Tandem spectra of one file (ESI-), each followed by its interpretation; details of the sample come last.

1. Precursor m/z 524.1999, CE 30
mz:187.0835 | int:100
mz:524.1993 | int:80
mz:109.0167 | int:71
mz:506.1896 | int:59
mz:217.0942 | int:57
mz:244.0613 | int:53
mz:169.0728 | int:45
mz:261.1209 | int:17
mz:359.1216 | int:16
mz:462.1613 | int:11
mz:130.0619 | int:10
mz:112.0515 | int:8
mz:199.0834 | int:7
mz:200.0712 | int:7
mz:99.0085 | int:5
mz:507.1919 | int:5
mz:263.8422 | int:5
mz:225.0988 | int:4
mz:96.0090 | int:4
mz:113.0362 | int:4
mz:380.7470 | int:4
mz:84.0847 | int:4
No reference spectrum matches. No formula scored well. Losses from the precursor: H2O to 506.1896. RT 5.2 min.

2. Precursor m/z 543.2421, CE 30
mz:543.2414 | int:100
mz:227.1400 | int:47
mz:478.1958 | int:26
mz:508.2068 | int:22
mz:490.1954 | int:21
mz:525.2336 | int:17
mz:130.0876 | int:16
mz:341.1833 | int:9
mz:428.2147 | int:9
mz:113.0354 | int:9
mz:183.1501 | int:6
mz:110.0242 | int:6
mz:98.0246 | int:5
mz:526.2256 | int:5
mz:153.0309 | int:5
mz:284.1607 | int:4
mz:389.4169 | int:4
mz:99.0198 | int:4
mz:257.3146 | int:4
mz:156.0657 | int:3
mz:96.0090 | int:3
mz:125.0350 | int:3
Tentative composition C22H35N6O10-. RT 5.2 min.
Candidates for C22H36N6O10 [M-H]-, with the chance of each: CCC(C)C(NC(=O)C1CCCN1C(=O)C(CO)NC(=O)CNC(=O)CNC(=O)C(N)CC(=O)O)C(=O)O (in silico), p=0.14; not listed, p=0.86
Peaks: 96.0090: C4H2NO2-; 98.0246: C4H4NO2-; 99.0198: C3H3N2O2-; 110.0242: C5H4NO2-; 113.0354: C4H5N2O2-; 125.0350: C5H5N2O2-; 130.0876: C6H12NO2-; 153.0309: C6H5N2O3-; 156.0657: C7H10NO3-; 183.1501: C10H19N2O-; 227.1400: C11H19N2O3-; 284.1607: C13H22N3O4-; 341.1833: C15H25N4O5-; 428.2147: C18H30N5O7-; 478.1958: C21H28N5O8- loss of CH7NO2; 490.1954: C22H28N5O8- loss of 2 H2O + NH3; 543.2414: C22H35N6O10- precursor

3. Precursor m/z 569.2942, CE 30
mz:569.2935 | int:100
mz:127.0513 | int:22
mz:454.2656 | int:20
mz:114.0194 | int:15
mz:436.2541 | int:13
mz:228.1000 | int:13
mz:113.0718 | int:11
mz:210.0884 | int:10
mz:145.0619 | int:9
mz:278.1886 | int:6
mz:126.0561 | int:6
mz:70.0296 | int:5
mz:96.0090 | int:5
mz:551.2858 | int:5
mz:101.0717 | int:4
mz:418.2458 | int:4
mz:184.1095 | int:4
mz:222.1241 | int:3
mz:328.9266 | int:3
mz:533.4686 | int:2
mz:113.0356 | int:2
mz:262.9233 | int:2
Tentatively CCC(C)C(NC(=O)C(N)CCC(=O)O)C(=O)NC(C(=O)N1CCCC1C(=O)NC(CC(N)=O)C(=O)O)C(C)C or a related isomer (C25H42N6O9, [M-H]-). RT 5.3 min.
Peaks: 70.0296: C3H4NO-; 96.0090: C4H2NO2-; 101.0717: C4H9N2O-; 113.0356: C4H5N2O2-; 113.0718: C5H9N2O-; 114.0194: C4H4NO3-; 126.0561: C6H8NO2-; 127.0513: C5H7N2O2-; 145.0619: C5H9N2O3-; 184.1095: C8H14N3O2-; 210.0884: C9H12N3O3-; 222.1241: C11H16N3O2-; 228.1000: C11H16O5-•; 278.1886: C17H26O3-•; 436.2541: C20H38NO9-; 454.2656: C21H36N5O6-; 569.2935: C25H41N6O9- precursor

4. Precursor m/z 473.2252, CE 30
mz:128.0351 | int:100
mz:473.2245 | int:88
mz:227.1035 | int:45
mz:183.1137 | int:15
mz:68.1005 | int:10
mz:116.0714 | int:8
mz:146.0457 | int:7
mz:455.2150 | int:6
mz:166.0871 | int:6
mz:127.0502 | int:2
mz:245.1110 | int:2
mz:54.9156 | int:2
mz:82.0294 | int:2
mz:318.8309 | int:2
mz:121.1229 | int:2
Tentative composition C20H33N4O9-. RT 5.3 min.
Peaks: 116.0714: C5H10NO2-; 128.0351: C5H6NO3-; 146.0457: C5H8NO4-; 166.0871: C9H12NO2-; 183.1137: C9H15N2O2-; 227.1035: C10H15N2O4-; 455.2150: C20H31N4O8- loss of H2O; 473.2245: C20H33N4O9- precursor

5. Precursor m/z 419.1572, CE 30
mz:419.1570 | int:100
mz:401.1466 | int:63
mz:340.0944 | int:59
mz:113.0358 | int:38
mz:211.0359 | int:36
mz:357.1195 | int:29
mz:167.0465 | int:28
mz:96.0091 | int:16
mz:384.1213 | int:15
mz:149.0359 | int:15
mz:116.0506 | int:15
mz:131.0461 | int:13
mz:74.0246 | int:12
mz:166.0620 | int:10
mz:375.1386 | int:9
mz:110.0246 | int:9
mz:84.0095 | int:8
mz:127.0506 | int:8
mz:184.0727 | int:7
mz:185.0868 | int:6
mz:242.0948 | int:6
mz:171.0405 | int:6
Tentative composition C19H23N4O7-. RT 5.3 min.
Candidates for C19H24N4O7 [M-H]-, with the chance of each: CC(O)C(NC(=O)C(Cc1c[nH]c2ccccc12)NC(=O)C(N)CC(=O)O)C(=O)O, p=0.31; NC(CCC(=O)O)C(=O)NC(Cc1c[nH]c2ccccc12)C(=O)NC(CO)C(=O)O, p=0.03; CC(O)C(NC(=O)C(N)CC(=O)O)C(=O)NC(Cc1c[nH]c2ccccc12)C(=O)O, p=0.03; not listed, p=0.63
Peaks: 74.0246: C2H4NO2-; 84.0095: C3H2NO2-; 96.0091: C4H2NO2-; 110.0246: C5H4NO2-; 113.0358: C4H5N2O2-; 116.0506: C8H6N-; 127.0506: C5H7N2O2-; 131.0461: C4H7N2O3-; 149.0359: C7H5N2O2-; 166.0620: C7H8N3O2-; 167.0465: C7H7N2O3-; 171.0405: C6H7N2O4-; 184.0727: C7H10N3O3-; 211.0359: C8H7N2O5-; 242.0948: C15H14O3-•; 340.0944: C17H14N3O5- loss of C2H9NO2; 357.1195: C17H17N4O5- loss of C2H6O2; 384.1213: C19H18N3O6- loss of H2O + NH3; 401.1466: C19H21N4O6- loss of H2O; 419.1570: C19H23N4O7- precursor

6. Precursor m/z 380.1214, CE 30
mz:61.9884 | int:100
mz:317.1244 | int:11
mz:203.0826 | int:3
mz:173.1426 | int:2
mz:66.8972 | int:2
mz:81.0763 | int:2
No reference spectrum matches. Formula candidates: C14H22NO11-, score 0.11. RT 5.3 min.

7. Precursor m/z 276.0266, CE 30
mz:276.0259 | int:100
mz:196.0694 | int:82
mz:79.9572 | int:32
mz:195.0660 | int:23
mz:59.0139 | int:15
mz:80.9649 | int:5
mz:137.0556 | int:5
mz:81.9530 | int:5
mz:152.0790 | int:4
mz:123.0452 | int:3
Composition C10H11O7S-; not identified further. The selected precursor is its M+1 isotope peak. RT 5.3 min.

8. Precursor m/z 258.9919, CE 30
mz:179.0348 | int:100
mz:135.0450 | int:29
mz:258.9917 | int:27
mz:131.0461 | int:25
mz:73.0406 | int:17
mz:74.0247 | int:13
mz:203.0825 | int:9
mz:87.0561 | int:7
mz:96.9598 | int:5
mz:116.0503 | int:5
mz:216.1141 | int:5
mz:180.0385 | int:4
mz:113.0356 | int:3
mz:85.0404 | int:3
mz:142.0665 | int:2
Likely formula C9H8O7S ([M-H]-, ion C9H7O7S-). A better scan would help confirm this. RT 5.3 min.
Candidates for C9H8O7S [M-H]-, with the chance of each: caffeic acid 3-sulfate, O=C(O)C=Cc1ccc(O)c(OS(=O)(=O)O)c1, p=0.16; Caffeic acid 4-O-sulfate, O=C(O)C=Cc1ccc(OS(=O)(=O)O)c(O)c1, p=0.16; not listed, p=0.68
Peaks: 96.9598: HO4S-; 135.0450: C8H7O2-; 179.0348: C9H7O4- loss of SO3; 258.9917: C9H7O7S- precursor

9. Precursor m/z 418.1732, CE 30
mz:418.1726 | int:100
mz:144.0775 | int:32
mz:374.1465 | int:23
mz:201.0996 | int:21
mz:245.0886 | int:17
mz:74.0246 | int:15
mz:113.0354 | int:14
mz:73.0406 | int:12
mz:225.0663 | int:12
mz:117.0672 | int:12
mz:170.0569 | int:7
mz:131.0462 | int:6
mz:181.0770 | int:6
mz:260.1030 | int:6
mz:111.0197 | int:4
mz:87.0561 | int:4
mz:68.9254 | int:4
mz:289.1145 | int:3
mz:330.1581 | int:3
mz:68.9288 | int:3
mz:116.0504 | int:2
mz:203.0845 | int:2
Tentative composition C19H24N5O6-. RT 5.4 min.
Peaks: 73.0406: C2H5N2O-; 74.0246: C2H4NO2-; 87.0561: C3H7N2O-; 111.0197: C4H3N2O2-; 113.0354: C4H5N2O2-; 116.0504: C8H6N-; 117.0672: C4H9N2O2-; 131.0462: C4H7N2O3-; 144.0775: C5H10N3O2-; 170.0569: C6H8N3O3-; 181.0770: C12H9N2-; 201.0996: C7H13N4O3-; 225.0663: C13H9N2O2-; 245.0886: C8H13N4O5-; 289.1145: C10H17N4O6-; 374.1465: C17H20N5O5- loss of C2H4O; 418.1726: C19H24N5O6- precursor

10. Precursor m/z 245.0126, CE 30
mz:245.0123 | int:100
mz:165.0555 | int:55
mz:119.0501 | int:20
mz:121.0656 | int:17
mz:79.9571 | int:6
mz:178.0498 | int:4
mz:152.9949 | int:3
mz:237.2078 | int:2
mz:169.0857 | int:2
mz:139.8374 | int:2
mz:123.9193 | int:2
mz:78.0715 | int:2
Likely 3-(3-Hydroxyphenyl)propionic acid sulfate, O=C(O)CCc1cccc(OS(=O)(=O)O)c1 (C9H10O6S, [M-H]-). Likely class: Phenylpropanoic acids. RT 5.4 min.
Candidates for C9H10O6S [M-H]-, with the chance of each: 3-(3-Hydroxyphenyl)propionic acid sulfate, O=C(O)CCc1cccc(OS(=O)(=O)O)c1, p=0.81; not listed, p=0.19
Peaks: 119.0501: C8H7O-; 121.0656: C8H9O-; 165.0555: C9H9O3- (*Oc1cccc(CCC(=O)O)c1); 245.0123: C9H9O6S- precursor

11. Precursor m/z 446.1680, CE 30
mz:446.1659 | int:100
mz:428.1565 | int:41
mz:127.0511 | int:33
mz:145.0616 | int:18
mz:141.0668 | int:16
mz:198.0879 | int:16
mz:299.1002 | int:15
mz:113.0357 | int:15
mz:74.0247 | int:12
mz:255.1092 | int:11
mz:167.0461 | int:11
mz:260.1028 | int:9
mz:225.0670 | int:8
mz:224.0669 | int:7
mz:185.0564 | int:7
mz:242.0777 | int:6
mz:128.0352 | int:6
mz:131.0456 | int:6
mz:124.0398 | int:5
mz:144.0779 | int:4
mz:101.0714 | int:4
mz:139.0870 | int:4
Tentative composition C20H24N5O7-. RT 5.4 min.
Candidates for C20H25N5O7 [M-H]-, with the chance of each: NC(=O)CC(NC(=O)C(N)CCC(=O)O)C(=O)NC(Cc1c[nH]c2ccccc12)C(=O)O, p=0.14; NC(CCC(=O)O)C(=O)NC(Cc1c[nH]c2ccccc12)C(=O)NCC(=O)NCC(=O)O (in silico), p=0.03; not listed, p=0.83
Peaks: 74.0247: C2H4NO2-; 101.0714: C4H9N2O-; 113.0357: C4H5N2O2-; 124.0398: C6H6NO2-; 127.0511: C5H7N2O2-; 128.0352: C5H6NO3-; 131.0456: C4H7N2O3-; 139.0870: C7H11N2O-; 141.0668: C6H9N2O2-; 144.0779: C5H10N3O2-; 145.0616: C5H9N2O3-; 167.0461: C7H7N2O3-; 185.0564: C7H9N2O4-; 198.0879: C8H12N3O3-; 224.0669: C9H10N3O4-; 225.0670: C13H9N2O2-; 242.0777: C9H12N3O5-; 255.1092: C10H15N4O4-; 299.1002: C11H15N4O6-; 428.1565: C20H22N5O6- loss of H2O; 446.1659: C20H24N5O7- precursor

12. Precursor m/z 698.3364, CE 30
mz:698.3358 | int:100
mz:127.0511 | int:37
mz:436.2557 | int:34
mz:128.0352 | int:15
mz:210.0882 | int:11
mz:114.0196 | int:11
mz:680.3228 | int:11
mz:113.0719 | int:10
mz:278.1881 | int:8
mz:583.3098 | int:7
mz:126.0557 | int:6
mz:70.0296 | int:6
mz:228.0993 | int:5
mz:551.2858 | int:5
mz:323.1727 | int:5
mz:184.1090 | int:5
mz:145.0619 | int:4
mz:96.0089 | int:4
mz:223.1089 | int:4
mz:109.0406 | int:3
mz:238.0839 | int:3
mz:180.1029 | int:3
Tentatively CCC(C)C(NC(=O)C(CCC(=O)O)NC(=O)C(N)CCC(=O)O)C(=O)NC(C(=O)N1CCCC1C(=O)NC(CC(N)=O)C(=O)O)C(C)C or a related isomer (C30H49N7O12, [M-H]-). Likely class: Carboxylic acids and derivatives. RT 5.5 min.
Candidates for C30H49N7O12 [M-H]-, with the chance of each: CCC(C)C(NC(=O)C(CCC(=O)O)NC(=O)C(N)CCC(=O)O)C(=O)NC(C(=O)N1CCCC1C(=O)NC(CC(N)=O)C(=O)O)C(C)C, p=0.21; not listed, p=0.79
Peaks: 70.0296: C3H4NO-; 96.0089: C4H2NO2-; 109.0406: C5H5N2O-; 113.0719: C5H9N2O-; 114.0196: C4H4NO3-; 126.0557: C6H8NO2-; 127.0511: C5H7N2O2-; 128.0352: C5H6NO3-; 145.0619: C5H9N2O3-; 180.1029: C10H14NO2-; 184.1090: C8H14N3O2-; 210.0882: C9H12N3O3-; 223.1089: C11H15N2O3-; 278.1881: C15H24N3O2-; 323.1727: C15H23N4O4-; 583.3098: C26H43N6O9-; 698.3358: C30H48N7O12- precursor

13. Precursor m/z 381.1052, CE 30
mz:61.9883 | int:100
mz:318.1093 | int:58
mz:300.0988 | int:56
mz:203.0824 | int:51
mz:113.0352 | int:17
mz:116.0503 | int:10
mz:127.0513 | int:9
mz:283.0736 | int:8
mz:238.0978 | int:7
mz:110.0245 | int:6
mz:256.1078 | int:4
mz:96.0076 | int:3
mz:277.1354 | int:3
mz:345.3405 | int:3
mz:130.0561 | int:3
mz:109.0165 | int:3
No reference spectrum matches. Formula candidates: C15H17N4O8-, score 0.63. If C15H17N4O8-: main product ions: 238.0978 C14H12N3O-, 203.0824 C11H11N2O2-, 127.0513 C5H7N2O2-, 116.0503 C8H6N-, 113.0352 C4H5N2O2-, 110.0245 C5H4NO2-. RT 5.5 min.

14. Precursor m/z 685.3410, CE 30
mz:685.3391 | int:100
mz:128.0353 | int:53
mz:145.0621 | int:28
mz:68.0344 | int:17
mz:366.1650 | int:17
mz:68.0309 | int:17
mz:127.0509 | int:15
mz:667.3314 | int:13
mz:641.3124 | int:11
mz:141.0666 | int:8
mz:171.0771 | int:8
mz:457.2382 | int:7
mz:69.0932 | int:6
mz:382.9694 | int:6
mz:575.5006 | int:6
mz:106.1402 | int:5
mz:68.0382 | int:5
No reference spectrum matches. No formula scored well. RT 5.5 min.

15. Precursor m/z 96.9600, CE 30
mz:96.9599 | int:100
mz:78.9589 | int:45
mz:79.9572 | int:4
Composition HO4S-; not identified further. Possibly formed in the source. RT 5.5 min.

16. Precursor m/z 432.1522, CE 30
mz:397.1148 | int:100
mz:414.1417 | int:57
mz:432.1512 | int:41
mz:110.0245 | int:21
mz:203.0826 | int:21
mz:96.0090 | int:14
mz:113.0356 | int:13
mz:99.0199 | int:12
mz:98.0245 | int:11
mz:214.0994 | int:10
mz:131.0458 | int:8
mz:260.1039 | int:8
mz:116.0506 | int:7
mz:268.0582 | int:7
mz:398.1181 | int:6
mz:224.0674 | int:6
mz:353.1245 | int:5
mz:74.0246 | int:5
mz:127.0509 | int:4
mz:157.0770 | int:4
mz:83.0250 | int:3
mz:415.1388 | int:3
Tentative composition C19H22N5O7-. RT 5.6 min.
Candidates for C19H23N5O7 [M-H]-, with the chance of each: NC(=O)CC(NC(=O)C(N)Cc1c[nH]c2ccccc12)C(=O)NC(CC(=O)O)C(=O)O, p=0.07; NC(CC(=O)O)C(=O)NCC(=O)NCC(=O)NC(Cc1c[nH]c2ccccc12)C(=O)O (in silico), p=0.05; NC(=O)CC(N)C(=O)NC(CC(=O)O)C(=O)NC(Cc1c[nH]c2ccccc12)C(=O)O, p=0.04; NC(=O)CC(NC(=O)C(Cc1c[nH]c2ccccc12)NC(=O)C(N)CC(=O)O)C(=O)O, p=0.03; not listed, p=0.81
Peaks: 74.0246: C2H4NO2-; 96.0090: C4H2NO2-; 98.0245: C4H4NO2-; 99.0199: C3H3N2O2-; 110.0245: C5H4NO2-; 113.0356: C4H5N2O2-; 116.0506: C8H6N-; 127.0509: C5H7N2O2-; 131.0458: C4H7N2O3-; 157.0770: C10H9N2-; 203.0826: C11H11N2O2-; 214.0994: C12H12N3O-; 224.0674: C9H10N3O4-; 260.1039: C13H14N3O3-; 268.0582: C10H10N3O6-; 353.1245: C18H17N4O4- loss of CH5NO3; 397.1148: C19H17N4O6- loss of H2O + NH3; 414.1417: C19H20N5O6- loss of H2O; 432.1512: C19H22N5O7- precursor

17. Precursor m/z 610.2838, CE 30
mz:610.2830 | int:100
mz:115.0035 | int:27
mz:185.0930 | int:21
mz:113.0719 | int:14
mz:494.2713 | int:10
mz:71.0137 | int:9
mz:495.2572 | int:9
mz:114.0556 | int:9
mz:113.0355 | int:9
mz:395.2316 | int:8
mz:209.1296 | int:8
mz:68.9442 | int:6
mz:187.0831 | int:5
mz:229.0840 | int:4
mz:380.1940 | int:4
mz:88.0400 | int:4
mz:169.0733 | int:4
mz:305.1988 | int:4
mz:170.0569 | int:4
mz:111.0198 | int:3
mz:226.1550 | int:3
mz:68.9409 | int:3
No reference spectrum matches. No formula scored well. RT 5.6 min.

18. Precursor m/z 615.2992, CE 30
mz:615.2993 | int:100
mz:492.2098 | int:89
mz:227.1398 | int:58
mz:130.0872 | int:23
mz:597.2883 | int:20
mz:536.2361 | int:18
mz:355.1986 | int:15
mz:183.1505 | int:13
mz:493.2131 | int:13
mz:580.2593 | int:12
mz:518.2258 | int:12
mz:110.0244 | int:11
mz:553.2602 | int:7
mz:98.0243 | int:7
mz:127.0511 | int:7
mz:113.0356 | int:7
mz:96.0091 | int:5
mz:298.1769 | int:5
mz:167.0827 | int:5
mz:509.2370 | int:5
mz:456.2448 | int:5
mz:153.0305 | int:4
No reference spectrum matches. No formula scored well. Losses from the precursor: H2O to 597.2883. RT 5.6 min.

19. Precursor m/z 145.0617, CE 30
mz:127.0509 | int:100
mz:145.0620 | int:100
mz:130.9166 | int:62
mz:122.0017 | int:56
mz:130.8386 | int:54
Tentative composition C5H9N2O3-. RT 5.6 min.

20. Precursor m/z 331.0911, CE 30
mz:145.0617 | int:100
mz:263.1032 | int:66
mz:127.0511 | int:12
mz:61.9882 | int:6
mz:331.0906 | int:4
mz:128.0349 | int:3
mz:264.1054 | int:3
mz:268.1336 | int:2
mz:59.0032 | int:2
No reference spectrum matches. No formula scored well. RT 5.7 min.

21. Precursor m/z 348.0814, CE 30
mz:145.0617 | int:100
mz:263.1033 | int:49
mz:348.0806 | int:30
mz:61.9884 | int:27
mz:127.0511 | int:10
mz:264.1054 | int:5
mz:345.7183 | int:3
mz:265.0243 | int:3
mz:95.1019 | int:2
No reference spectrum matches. No formula scored well. RT 5.7 min.

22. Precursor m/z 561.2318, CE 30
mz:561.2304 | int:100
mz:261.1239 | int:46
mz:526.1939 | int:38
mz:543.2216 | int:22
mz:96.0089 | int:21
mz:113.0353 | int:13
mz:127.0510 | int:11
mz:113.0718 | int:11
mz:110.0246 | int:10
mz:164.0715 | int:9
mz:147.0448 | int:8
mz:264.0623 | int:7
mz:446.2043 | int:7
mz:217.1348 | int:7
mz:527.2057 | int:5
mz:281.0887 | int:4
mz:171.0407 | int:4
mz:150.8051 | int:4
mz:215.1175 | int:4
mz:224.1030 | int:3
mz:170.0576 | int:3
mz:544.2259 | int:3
Tentative composition C25H33N6O9-. RT 5.8 min.
Peaks: 96.0089: C4H2NO2-; 110.0246: C5H4NO2-; 113.0353: C4H5N2O2-; 113.0718: C5H9N2O-; 127.0510: C5H7N2O2-; 147.0448: C9H7O2-; 164.0715: C9H10NO2-; 170.0576: C6H8N3O3-; 171.0407: C6H7N2O4-; 217.1348: C13H17N2O-; 261.1239: C14H17N2O3-; 264.0623: C11H10N3O5-; 281.0887: C11H13N4O5-; 446.2043: C21H28N5O6-; 526.1939: C25H28N5O8- loss of H2O + NH3; 543.2216: C25H31N6O8- loss of H2O; 561.2304: C25H33N6O9- precursor

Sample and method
MS platform: Thermo Scientific Q Exactive Plus
